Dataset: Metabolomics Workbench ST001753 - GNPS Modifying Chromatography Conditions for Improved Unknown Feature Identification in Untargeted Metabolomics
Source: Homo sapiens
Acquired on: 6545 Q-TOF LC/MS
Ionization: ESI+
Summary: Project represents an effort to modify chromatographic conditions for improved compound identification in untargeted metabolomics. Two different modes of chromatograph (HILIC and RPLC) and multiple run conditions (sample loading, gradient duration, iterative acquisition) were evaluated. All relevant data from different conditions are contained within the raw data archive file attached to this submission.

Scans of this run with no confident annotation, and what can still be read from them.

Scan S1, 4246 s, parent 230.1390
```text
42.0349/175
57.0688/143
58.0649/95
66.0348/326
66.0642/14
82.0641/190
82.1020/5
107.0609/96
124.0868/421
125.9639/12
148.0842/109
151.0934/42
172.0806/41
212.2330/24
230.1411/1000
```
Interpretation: Ion formula probably C12H16N5+. This spectrum alone may not be enough to confirm it.
Annotated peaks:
m/z 230.1411 precursor
m/z 124.0868 C6H10N3+
m/z 107.0609 C6H7N2+
m/z 82.0641 C5H8N+
m/z 58.0649 C3H8N+
m/z 57.0688 C4H9+

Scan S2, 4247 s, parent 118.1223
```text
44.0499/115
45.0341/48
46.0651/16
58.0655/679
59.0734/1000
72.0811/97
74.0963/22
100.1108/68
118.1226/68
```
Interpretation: [M+H]+ of C6H15NO, probably N,N-Diethylethanolamine, CCN(CC)CCO. Likely class: Organonitrogen compounds.
Chance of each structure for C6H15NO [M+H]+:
N,N-Diethylethanolamine, CCN(CC)CCO: 0.80
not listed: 0.20
Annotated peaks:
m/z 118.1226 precursor
m/z 72.0811 C4H10N+ (C2H6O lost)
m/z 58.0655 C3H8N+ (C3H8O lost)
m/z 45.0341 C2H5O+ (C4H11N lost)
m/z 44.0499 C2H6N+ (C4H10O lost)

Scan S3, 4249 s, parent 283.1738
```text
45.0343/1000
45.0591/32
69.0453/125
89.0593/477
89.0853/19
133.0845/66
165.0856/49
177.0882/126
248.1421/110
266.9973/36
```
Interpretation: [M+H]+ of C12H26O7; best candidate, uncertain: Hexaethylene glycol, OCCOCCOCCOCCOCCOCCO. This spectrum alone may not be enough to confirm it.
Chance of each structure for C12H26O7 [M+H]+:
Hexaethylene glycol, OCCOCCOCCOCCOCCOCCO: 0.67
not listed: 0.33
Annotated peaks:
m/z 89.0593 C4H9O2+
m/z 45.0343 C2H5O+

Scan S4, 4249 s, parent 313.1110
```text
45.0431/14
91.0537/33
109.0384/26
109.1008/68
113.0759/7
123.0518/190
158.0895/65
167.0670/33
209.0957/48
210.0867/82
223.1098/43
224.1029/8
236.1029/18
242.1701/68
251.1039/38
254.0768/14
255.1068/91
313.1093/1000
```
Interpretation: Low-mass fragments fit 109.1008 C8H13+, 91.0537 C7H7+. Commonly read as 91.0537 (benzyl or tropylium), though other structures fit.

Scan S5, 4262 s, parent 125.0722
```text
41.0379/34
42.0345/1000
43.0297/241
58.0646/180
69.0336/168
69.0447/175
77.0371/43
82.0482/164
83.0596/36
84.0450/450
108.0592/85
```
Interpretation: Low-mass fragments fit 84.0450 C4H6NO+, 69.0447 C3H5N2+, 69.0336 C4H5O+, 58.0646 C3H8N+, 42.0345 C2H4N+. Commonly read as 84.0450 (glutamate or glutamine fragment), though other structures fit.

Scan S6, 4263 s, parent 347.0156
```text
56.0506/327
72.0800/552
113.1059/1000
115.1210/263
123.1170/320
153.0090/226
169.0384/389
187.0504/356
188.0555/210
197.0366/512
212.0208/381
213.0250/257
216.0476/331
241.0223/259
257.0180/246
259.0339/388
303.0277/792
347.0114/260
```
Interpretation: Neutral losses: CO2 to 303.0277. Low-mass fragments fit 123.1170 C9H15+, 72.0800 C4H10N+.

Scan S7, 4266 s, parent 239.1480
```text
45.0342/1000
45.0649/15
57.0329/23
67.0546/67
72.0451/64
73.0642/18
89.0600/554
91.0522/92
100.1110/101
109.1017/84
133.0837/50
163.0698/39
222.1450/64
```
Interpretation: [M+H]+ of C10H22O6; best candidate, uncertain: pentaethylene glycol, OCCOCCOCCOCCOCCO. Likely class: Organooxygen compounds.
Chance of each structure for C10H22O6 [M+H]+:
pentaethylene glycol, OCCOCCOCCOCCOCCO: 0.64
not listed: 0.36
Annotated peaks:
m/z 109.1017 C8H13+
m/z 89.0600 C4H9O2+
m/z 67.0546 C5H7+
m/z 45.0342 C2H5O+

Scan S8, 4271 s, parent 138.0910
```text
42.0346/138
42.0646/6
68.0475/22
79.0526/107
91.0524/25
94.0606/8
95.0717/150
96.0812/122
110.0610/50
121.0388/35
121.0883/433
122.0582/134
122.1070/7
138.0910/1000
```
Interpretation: Composition C8H12NO+; not identified further. This scan alone may not settle the call.
Chance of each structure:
2,4,6-Trimethylpyridine 1-oxide, Cc1cc(C)[n+]([O-])c(C)c1 as [M+H]+: 0.10
1-hydroxy-3,4,5-trimethylpyridin-1-ium, Cc1c[n+](O)cc(C)c1C as [M]+: 0.09
1-hydroxy-2,3,6-trimethylpyridin-1-ium, Cc1ccc(C)[n+](O)c1C as [M]+: 0.08
1-hydroxy-2,3,4-trimethylpyridin-1-ium, Cc1cc[n+](O)c(C)c1C as [M]+: 0.05
not listed: 0.68
Annotated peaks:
m/z 138.0910 precursor
m/z 121.0883 C8H11N+•
m/z 96.0812 C6H10N+ (C2H2O lost)
m/z 42.0346 C2H4N+ (C6H8O lost)

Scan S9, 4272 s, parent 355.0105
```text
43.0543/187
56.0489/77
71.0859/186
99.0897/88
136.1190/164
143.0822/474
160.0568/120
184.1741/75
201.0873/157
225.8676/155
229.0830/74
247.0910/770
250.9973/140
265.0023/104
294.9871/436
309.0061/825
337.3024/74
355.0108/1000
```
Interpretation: Neutral losses: CH2O2 to 309.0061. Low-mass fragments fit 71.0859 C5H11+, 56.0489 C3H6N+, 43.0543 C3H7+.

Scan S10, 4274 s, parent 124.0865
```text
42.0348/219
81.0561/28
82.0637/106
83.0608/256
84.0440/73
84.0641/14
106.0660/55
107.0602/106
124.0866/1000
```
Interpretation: Ion formula probably C6H10N3+. This spectrum alone may not be enough to confirm it.

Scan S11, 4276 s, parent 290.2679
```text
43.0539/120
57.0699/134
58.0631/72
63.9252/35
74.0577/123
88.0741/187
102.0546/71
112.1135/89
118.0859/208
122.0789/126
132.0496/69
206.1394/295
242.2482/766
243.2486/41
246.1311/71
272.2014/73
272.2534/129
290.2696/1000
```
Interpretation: Likely formula C16H35NO3 ([M+H]+, ion C16H36NO3+).
Annotated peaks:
m/z 290.2696 precursor
m/z 242.2482 C15H32NO+ (CH4O2 lost)
m/z 118.0859 C5H12NO2+
m/z 102.0546 C4H8NO2+
m/z 57.0699 C4H9+
m/z 43.0539 C3H7+

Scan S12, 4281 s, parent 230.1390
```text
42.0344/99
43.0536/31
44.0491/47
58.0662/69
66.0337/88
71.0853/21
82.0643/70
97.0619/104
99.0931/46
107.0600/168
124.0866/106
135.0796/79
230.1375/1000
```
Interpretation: Low-mass fragments fit 107.0600 C6H7N2+, 82.0643 C5H8N+, 71.0853 C5H11+, 66.0337 C4H4N+, 44.0491 C2H6N+, 43.0536 C3H7+, 42.0344 C2H4N+.

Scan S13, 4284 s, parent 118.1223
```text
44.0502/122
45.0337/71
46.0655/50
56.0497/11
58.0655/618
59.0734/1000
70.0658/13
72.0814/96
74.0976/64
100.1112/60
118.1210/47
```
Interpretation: [M+H]+ of C6H15NO, probably N,N-Diethylethanolamine, CCN(CC)CCO. Likely class: Organonitrogen compounds.
Chance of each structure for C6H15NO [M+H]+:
N,N-Diethylethanolamine, CCN(CC)CCO: 0.80
not listed: 0.20
Annotated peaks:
m/z 118.1210 precursor
m/z 100.1112 C6H14N+ (H2O lost)
m/z 72.0814 C4H10N+ (C2H6O lost)
m/z 58.0655 C3H8N+ (C3H8O lost)
m/z 46.0655 C2H8N+ (C4H8O lost)
m/z 45.0337 C2H5O+ (C4H11N lost)
m/z 44.0502 C2H6N+ (C4H10O lost)

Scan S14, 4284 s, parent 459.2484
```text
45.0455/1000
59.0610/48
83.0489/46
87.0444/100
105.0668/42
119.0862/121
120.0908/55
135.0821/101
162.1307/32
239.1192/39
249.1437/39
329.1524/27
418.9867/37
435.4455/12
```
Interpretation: Low-mass fragments fit 119.0862 C9H11+, 87.0444 C4H7O2+.

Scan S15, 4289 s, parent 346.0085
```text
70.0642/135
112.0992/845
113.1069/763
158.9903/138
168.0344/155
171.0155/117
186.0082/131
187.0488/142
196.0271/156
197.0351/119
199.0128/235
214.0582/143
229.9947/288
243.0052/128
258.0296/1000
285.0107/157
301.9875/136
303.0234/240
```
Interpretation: Low-mass fragments fit 113.1069 C6H13N2+, 70.0642 C4H8N+.

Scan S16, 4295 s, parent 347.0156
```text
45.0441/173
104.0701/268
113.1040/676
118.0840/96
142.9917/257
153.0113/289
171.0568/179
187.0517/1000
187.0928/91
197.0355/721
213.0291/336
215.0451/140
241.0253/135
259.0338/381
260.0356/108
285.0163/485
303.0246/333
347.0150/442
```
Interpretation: Low-mass fragments fit 104.0701 C4H10NO2+.

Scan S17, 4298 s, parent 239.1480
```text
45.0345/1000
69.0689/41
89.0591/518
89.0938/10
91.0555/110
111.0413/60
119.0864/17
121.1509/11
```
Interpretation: Ion formula probably C10H23O6+. This spectrum alone may not be enough to confirm it.

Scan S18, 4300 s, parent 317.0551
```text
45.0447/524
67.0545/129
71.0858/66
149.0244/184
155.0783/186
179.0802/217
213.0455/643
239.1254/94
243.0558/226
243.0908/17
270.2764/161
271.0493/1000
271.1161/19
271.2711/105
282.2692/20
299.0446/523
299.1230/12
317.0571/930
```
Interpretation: Neutral losses: H2O to 299.0446, CH2O2 to 271.0493, C2H2O3 to 243.0558. Low-mass fragments fit 71.0858 C5H11+, 67.0545 C5H7+.

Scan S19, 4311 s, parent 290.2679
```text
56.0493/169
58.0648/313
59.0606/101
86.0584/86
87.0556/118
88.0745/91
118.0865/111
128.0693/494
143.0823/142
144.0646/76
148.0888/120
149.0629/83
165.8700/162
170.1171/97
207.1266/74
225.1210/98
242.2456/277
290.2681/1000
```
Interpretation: Ion formula probably C16H36NO3+. This scan alone may not settle the call.

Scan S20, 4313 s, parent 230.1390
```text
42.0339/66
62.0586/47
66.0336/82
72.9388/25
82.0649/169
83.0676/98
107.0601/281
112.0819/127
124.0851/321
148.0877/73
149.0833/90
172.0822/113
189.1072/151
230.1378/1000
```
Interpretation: Low-mass fragments fit 107.0601 C6H7N2+, 82.0649 C5H8N+, 66.0336 C4H4N+, 42.0339 C2H4N+.

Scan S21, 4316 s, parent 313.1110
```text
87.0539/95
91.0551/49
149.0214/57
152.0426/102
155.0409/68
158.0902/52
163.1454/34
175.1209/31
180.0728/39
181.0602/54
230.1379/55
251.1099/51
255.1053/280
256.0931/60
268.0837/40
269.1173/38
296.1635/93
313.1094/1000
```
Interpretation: Likely formula C10H18N4O6 ([M+Na]+, ion C10H18N4NaO6+).
Chance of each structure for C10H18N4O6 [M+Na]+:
Argininosuccinic acid, N=C(NCCCC(N)C(=O)O)NC(CC(=O)O)C(=O)O: 0.07
NC(=O)CN(CCN(CC(N)=O)CC(=O)O)CC(=O)O: 0.04
not listed: 0.89
Annotated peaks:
m/z 313.1094 precursor
m/z 256.0931 C10H14N3O5+ (H4NNaO lost)
m/z 255.1053 C8H16N4NaO4+ (C2H2O2 lost)
m/z 251.1099 C9H16N4NaO3+ (CH2O3 lost)
m/z 181.0602 C8H9N2O3+
m/z 175.1209 C9H16N2Na+
m/z 158.0902 C4H13N3NaO2+
m/z 152.0426 C4H7N3NaO2+
m/z 149.0214 C6H6NaO3+

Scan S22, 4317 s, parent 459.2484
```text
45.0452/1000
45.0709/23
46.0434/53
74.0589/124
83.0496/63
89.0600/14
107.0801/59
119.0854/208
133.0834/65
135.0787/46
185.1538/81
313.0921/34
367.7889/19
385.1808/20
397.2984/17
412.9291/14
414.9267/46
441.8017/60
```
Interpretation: Ion formula probably C26H31N6O2+. This spectrum alone may not be enough to confirm it.
Annotated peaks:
m/z 185.1538 C11H21O2+
m/z 119.0854 C9H11+
m/z 83.0496 C5H7O+

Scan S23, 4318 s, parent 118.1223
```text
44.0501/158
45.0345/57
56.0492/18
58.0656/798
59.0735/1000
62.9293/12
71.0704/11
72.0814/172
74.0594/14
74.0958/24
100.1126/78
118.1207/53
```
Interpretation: [M+H]+ of C6H15NO, probably N,N-Diethylethanolamine, CCN(CC)CCO. Likely class: Organonitrogen compounds.
Chance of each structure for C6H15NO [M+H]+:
N,N-Diethylethanolamine, CCN(CC)CCO: 0.80
not listed: 0.20
Annotated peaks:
m/z 100.1126 C6H14N+ (H2O lost)
m/z 72.0814 C4H10N+ (C2H6O lost)
m/z 58.0656 C3H8N+ (C3H8O lost)
m/z 44.0501 C2H6N+ (C4H10O lost)

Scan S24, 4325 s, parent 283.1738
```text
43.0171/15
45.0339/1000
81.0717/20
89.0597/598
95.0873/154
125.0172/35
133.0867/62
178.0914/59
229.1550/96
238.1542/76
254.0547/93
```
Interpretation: Low-mass fragments fit 89.0597 C4H9O2+, 45.0339 C2H5O+. Commonly read as 89.0597 (polyethylene glycol unit), though other structures fit. Formula candidates: C12H27O7+ 0.45.

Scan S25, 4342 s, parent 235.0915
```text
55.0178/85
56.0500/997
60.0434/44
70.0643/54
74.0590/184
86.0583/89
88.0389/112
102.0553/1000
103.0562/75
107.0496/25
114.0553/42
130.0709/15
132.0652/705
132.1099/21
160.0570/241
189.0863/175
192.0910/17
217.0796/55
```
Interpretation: [M+H]+ of C8H14N2O6; best candidate, uncertain: Ethylenediaminetriacetic acid, O=C(O)CNCCN(CC(=O)O)CC(=O)O. Likely class: Carboxylic acids and derivatives.
Chance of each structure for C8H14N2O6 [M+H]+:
Ethylenediaminetriacetic acid, O=C(O)CNCCN(CC(=O)O)CC(=O)O: 0.70
not listed: 0.30
Annotated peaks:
m/z 189.0863 C7H13N2O4+ (CH2O2 lost)
m/z 132.0652 C5H10NO3+
m/z 114.0553 C5H8NO2+
m/z 102.0553 C4H8NO2+
m/z 88.0389 C3H6NO2+
m/z 74.0590 C3H8NO+
m/z 70.0643 C4H8N+
m/z 60.0434 C2H6NO+
m/z 56.0500 C3H6N+
m/z 55.0178 C3H3O+
